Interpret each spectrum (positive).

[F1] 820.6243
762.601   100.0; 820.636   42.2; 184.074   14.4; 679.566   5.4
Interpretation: Tentative composition C48H87NO7P+. A better scan would help confirm this. Much of the strong signal is not assigned to this ion. Elutes at 422 s.

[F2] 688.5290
688.528   100.0 (C38H75NO7P+ (precursor)); 339.287   34.9; 547.510   15.1 (C36H67O3+ (loss of C2H8NO4P)); 350.244   11.6 (C17H37NO4P+); 325.272   10.0 (C20H37O3+); 313.273   5.9 (C19H37O3+); 311.260   3.9 (C19H35O3+); 364.257   3.7; 299.260   3.2; 670.516   3.0 (C38H73NO6P+ (loss of H2O))
Interpretation: Composition C38H75NO7P+; not identified further. (p = 0.92). Elutes at 409 s.

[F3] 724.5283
361.275   100.0 (C23H37O3+); 364.262   89.9; 724.529   62.3 (C41H75NO7P+ (precursor)); 583.510   56.2 (C39H67O3+ (loss of C2H8NO4P)); 484.284   17.6 (C25H43NO6P+); 706.520   10.7 (C41H73NO6P+ (loss of H2O)); 266.285   9.9 (C18H36N+); 279.270   9.8 (C19H35O+); 203.180   9.4 (C15H23+); 269.228   8.2 (C20H29+)
Interpretation: A weak lead: PE O-36:5, C41H74NO7P, [M+H]+. (p = 0.59). Elutes at 396 s.

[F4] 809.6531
809.652   100.0 (C47H90N2O6P+ (precursor)); 184.073   37.1 (C5H15NO4P+); 791.643   2.7 (C47H88N2O5P+ (loss of H2O))
Interpretation: Likely the lipid SM 42:4;O2 (C47H89N2O6P, [M+H]+). A better scan would help confirm this. (p = 0.89). Elutes at 410 s.

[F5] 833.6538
833.651   100.0 (C47H91N2NaO6P+ (precursor)); 774.578   21.2 (C44H82NNaO6P+ (loss of C3H9N)); 650.586   12.9
Interpretation: [M+Na]+ of SM 42:3;O2, C47H91N2O6P. (p = 1.00). Elutes at 433 s.

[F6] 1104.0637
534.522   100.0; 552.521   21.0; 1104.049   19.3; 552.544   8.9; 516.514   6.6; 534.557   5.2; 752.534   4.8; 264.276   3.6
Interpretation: Tentative composition C70H139N2O6+. Much of the strong signal is not assigned to this ion. Elutes at 431 s.

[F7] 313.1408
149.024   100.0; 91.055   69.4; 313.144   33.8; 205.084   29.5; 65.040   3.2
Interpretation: Low-mass fragments fit 91.055 C7H7+. Ranked ion formulas (unconfirmed): C17H22NaO4+, score 0.13. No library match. Elutes at 436 s.

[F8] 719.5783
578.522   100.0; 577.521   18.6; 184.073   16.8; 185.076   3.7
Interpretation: Likely the lipid PC O-32:1 (C40H80NO7P, [M+H]+). What was isolated is the M+1 isotope of that ion. (p = 0.85). Elutes at 409 s.

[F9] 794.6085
794.598   100.0 (C46H85NO7P+ (precursor)); 653.547   25.5; 735.525   10.1; 184.072   6.4 (C9H12O4+•); 611.538   1.5 (C41H71O3+ (loss of C5H14NO4P)); 589.556   1.5 (C39H73O3+)
Interpretation: Tentative composition C46H85NO7P+. (p = 0.84). Elutes at 425 s.

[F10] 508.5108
490.498   100.0 (C33H64NO+ (loss of H2O)); 252.268   59.6 (C17H34N+); 508.510   12.2 (C33H66NO2+ (precursor))
Interpretation: Ion C33H66NO2+, likely [M+H]+ of C33H65NO2; structure open. (p = 0.88). Elutes at 429 s.
Chance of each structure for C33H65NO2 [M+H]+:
- N-[(E,2R)-2-hydroxyheptadec-3-enyl]hexadecanamide, CCCCCCCCCCCCCC=CC(O)CNC(=O)CCCCCCCCCCCCCCC: 0.36
- not listed: 0.64

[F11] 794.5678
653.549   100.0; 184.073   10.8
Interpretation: Tentative composition C45H81NO8P+. Elutes at 412 s.

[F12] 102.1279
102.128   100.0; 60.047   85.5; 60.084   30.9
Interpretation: Tentative composition C6H16N+. Elutes at 418 s.

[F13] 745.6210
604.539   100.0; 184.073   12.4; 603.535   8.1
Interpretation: Composition C42H86N2O6P+; not identified further. Elutes at 407 s.

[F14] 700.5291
700.529   100.0 (C39H75NO7P+ (precursor)); 337.274   47.9 (C21H37O3+); 364.262   22.0; 559.508   18.6 (C37H67O3+ (loss of C2H8NO4P)); 313.274   6.0 (C19H37O3+); 339.288   4.3 (C21H39O3+); 388.260   3.4 (C20H39NO4P+); 460.283   3.2 (C23H43NO6P+); 311.256   2.7; 279.267   2.3 (C19H35O+)
Interpretation: A weak lead: PE O-34:3, C39H74NO7P, [M+H]+. (p = 0.57). Elutes at 401 s.

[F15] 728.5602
728.557   100.0 (C41H79NO7P+ (precursor)); 339.290   85.5 (C21H39O3+); 390.277   53.5; 587.539   34.9 (C39H71O3+ (loss of C2H8NO4P)); 462.299   7.9 (C23H45NO6P+); 710.542   4.7; 365.306   4.0 (C23H41O3+); 292.300   3.2; 305.284   2.6
Interpretation: A weak lead: PE O-36:3, C41H78NO7P, [M+H]+. (p = 0.55). Elutes at 429 s.

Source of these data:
Organism or sample type: Mus musculus
Genotype: wild type
Material: macrophages
Treatment: palmitate + oleate
Method: QTOF positive mode
Dataset: Metabolomics Workbench ST000684 - GNPS - Effect of fatty acids on macrophage (wild type versus knockout) lipid levels
Tags: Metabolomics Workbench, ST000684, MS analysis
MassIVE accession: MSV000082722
